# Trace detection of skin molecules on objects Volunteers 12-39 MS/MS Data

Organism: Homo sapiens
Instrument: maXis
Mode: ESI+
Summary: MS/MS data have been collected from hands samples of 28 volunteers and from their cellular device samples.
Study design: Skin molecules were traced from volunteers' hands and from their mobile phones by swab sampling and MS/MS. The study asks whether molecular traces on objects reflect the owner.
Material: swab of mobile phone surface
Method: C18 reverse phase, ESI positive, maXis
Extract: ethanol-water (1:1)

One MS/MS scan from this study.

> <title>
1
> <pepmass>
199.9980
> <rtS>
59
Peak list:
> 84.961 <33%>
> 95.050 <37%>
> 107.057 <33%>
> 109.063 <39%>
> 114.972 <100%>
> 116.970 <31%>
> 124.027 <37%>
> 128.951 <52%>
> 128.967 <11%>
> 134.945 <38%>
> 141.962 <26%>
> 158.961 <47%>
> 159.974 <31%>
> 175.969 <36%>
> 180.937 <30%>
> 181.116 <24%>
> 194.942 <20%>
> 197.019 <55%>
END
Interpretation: Reads as inorganic or metal-containing ion. Confidence 0.65.
